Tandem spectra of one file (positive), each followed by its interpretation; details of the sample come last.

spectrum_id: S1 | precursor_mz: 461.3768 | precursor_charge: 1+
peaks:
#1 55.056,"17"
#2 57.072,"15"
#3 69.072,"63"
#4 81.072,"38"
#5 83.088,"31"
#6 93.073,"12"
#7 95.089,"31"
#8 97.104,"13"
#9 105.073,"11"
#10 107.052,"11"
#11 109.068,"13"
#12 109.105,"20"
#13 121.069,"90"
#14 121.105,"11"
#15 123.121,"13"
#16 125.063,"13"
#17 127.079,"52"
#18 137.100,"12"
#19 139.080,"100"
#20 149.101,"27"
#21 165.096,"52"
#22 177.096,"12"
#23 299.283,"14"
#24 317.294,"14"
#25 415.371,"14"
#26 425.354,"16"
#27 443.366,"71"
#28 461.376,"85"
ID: Neutral losses: H2O to 443.366, 2 H2O to 425.354, CH2O2 to 415.371. No confident formula. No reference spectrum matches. Elutes at 8.3 min.

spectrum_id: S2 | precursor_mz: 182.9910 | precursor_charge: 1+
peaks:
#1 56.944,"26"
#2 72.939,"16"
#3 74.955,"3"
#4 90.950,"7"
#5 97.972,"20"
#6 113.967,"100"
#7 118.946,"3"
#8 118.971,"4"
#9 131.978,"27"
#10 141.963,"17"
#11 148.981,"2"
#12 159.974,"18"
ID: Reads as inorganic or metal-containing ion. (p = 0.80). Elutes at 8.3 min.

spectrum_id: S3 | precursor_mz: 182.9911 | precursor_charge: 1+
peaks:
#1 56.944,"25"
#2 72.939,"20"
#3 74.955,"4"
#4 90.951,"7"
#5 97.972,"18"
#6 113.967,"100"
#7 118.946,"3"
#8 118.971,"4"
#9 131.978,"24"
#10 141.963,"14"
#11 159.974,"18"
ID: Reads as inorganic or metal-containing ion. (p = 0.80). Elutes at 8.2 min.

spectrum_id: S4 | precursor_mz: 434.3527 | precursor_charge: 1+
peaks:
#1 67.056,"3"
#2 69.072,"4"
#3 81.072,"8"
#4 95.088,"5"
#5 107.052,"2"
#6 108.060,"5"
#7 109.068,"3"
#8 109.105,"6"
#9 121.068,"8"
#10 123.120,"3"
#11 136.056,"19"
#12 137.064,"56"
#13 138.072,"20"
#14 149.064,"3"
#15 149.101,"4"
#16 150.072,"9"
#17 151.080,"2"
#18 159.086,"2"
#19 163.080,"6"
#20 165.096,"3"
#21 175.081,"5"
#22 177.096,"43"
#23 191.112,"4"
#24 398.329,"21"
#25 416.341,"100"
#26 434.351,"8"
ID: Neutral losses: H2O to 416.341, 2 H2O to 398.329. No confident formula. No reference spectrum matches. Elutes at 8.2 min.

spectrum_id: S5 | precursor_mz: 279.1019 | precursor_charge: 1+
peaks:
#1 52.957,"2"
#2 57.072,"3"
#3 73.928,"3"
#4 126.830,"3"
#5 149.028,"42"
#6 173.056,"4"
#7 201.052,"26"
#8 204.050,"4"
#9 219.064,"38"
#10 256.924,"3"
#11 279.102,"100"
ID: Tentative composition C18H15O3+. A better scan would help confirm this. Some main peaks are unassigned, so the spectrum may be mixed. Elutes at 8.4 min.

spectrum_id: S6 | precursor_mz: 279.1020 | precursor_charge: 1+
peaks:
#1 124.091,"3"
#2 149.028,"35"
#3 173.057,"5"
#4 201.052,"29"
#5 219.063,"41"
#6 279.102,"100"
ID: Tentative composition C18H15O3+. A better scan would help confirm this. Some main peaks are unassigned, so the spectrum may be mixed. Elutes at 8.3 min.

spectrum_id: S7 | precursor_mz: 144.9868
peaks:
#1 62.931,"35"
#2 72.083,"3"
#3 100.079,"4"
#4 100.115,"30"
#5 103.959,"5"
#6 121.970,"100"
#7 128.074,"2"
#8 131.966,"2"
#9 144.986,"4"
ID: Reads as inorganic or metal-containing ion. (p = 0.80). Elutes at 8.3 min.

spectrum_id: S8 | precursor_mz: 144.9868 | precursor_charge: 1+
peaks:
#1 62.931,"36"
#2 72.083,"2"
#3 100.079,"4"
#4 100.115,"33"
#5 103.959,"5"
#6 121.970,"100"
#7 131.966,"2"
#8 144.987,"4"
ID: Reads as inorganic or metal-containing ion. (p = 0.80). Elutes at 8.3 min.

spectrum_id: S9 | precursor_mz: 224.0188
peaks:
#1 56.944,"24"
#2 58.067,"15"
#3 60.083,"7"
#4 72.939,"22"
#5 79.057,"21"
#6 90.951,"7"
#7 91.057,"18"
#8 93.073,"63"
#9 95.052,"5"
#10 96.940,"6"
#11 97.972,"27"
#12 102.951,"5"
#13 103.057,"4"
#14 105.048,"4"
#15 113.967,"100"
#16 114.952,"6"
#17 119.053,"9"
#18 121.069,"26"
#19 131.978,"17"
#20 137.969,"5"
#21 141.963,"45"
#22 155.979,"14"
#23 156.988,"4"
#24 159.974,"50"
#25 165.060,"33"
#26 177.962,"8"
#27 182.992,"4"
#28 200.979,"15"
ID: Tentative composition C10H10NOS2+. This spectrum alone may not be enough to confirm it. Some main peaks are unassigned, so the spectrum may be mixed. Elutes at 8.4 min.

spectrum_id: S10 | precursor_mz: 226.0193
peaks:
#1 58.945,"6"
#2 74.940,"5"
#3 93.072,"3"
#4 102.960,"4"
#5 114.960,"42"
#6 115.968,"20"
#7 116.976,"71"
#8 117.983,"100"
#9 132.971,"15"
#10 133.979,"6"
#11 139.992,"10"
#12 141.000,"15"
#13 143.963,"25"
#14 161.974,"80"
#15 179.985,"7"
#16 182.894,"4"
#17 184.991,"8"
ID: Reads as inorganic or metal-containing ion. (p = 0.80). Elutes at 8.3 min.

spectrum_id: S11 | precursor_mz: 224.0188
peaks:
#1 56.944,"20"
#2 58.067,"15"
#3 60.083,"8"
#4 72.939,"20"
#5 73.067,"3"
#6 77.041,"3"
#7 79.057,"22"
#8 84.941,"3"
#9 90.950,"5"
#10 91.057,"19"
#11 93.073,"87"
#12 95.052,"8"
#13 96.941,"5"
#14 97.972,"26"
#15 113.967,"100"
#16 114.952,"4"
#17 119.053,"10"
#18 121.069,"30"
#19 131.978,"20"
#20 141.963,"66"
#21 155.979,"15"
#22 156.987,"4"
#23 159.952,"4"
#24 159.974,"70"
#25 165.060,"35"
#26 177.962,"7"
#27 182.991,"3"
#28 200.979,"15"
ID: Tentative composition C10H10NOS2+. This spectrum alone may not be enough to confirm it. Some main peaks are unassigned, so the spectrum may be mixed. Elutes at 8.2 min.

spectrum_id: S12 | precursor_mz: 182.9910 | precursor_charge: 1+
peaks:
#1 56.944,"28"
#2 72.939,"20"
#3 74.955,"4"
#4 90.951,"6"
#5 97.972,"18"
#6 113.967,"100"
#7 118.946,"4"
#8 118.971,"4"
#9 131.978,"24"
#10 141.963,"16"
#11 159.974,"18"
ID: Reads as inorganic or metal-containing ion. (p = 0.80). Elutes at 8.4 min.

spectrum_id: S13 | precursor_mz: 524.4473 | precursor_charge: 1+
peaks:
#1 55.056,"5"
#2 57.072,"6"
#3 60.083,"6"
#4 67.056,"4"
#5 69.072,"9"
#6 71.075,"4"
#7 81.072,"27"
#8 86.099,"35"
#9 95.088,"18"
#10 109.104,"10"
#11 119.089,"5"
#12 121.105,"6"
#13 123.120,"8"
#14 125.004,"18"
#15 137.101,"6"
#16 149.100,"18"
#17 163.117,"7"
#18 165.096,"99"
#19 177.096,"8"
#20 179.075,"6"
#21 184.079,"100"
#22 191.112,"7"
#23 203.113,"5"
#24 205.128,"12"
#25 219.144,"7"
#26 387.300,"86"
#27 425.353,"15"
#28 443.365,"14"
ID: Tentative composition C33H59NNaO2+. This ion alone may not settle the call. Some main peaks are unassigned, so the spectrum may be mixed. Elutes at 8.2 min.

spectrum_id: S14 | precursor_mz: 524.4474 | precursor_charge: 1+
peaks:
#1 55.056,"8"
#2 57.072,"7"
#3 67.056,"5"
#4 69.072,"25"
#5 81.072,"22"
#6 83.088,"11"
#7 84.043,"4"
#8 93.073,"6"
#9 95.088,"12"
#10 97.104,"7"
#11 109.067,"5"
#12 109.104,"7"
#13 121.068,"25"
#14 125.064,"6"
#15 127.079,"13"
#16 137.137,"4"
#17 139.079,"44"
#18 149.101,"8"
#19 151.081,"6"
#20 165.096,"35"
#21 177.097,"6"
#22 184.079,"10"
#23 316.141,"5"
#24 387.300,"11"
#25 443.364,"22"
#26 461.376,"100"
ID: Tentative composition C33H59NNaO2+. This ion alone may not settle the call. Some main peaks are unassigned, so the spectrum may be mixed. Elutes at 8.2 min.

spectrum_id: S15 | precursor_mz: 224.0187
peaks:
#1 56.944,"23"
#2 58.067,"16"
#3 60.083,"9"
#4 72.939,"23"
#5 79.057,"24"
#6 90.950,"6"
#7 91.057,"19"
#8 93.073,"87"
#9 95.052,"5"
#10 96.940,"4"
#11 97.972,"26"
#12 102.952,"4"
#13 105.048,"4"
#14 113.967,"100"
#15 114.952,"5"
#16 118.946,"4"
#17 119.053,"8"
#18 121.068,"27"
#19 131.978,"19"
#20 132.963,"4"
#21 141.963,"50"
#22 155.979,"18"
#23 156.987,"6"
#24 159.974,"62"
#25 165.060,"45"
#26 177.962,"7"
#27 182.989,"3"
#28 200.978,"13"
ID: Tentative composition C10H10NOS2+. This spectrum alone may not be enough to confirm it. Some main peaks are unassigned, so the spectrum may be mixed. Elutes at 8.2 min.

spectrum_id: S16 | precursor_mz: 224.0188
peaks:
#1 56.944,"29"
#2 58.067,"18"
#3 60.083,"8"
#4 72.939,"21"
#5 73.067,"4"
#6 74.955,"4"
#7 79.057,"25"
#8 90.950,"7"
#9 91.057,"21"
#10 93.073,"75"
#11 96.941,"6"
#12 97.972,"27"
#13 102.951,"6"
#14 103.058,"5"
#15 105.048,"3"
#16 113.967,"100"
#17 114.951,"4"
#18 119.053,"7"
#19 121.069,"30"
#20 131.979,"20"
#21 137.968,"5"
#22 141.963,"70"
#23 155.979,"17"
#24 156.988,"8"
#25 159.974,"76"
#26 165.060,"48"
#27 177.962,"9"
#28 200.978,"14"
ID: Tentative composition C10H10NOS2+. This spectrum alone may not be enough to confirm it. Some main peaks are unassigned, so the spectrum may be mixed. Elutes at 8.3 min.

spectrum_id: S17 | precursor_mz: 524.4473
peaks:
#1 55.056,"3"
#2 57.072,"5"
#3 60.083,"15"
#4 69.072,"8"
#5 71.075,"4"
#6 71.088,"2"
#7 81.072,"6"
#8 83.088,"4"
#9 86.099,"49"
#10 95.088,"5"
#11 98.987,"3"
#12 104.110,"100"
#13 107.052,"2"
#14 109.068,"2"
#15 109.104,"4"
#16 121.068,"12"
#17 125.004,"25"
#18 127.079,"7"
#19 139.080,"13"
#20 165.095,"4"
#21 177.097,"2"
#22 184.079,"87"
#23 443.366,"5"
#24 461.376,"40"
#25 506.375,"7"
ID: Tentative composition C33H59NNaO2+. This ion alone may not settle the call. Some main peaks are unassigned, so the spectrum may be mixed. Elutes at 8.3 min.

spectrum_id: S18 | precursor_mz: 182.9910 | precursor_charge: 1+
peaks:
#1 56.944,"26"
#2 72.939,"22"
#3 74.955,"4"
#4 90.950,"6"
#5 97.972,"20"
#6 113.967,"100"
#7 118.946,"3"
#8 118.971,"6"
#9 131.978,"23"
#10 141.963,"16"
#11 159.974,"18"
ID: Reads as inorganic or metal-containing ion. (p = 0.80). Elutes at 8.2 min.

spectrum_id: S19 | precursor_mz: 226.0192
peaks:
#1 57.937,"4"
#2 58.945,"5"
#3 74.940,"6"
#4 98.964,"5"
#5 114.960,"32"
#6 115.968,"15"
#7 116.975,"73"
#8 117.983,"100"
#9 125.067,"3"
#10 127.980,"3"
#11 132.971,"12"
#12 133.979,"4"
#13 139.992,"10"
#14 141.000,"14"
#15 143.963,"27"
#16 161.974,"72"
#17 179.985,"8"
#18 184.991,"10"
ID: Reads as inorganic or metal-containing ion. (p = 0.80). Elutes at 8.4 min.

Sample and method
Species: Mus musculus
Instrument: Q Exactive
Study: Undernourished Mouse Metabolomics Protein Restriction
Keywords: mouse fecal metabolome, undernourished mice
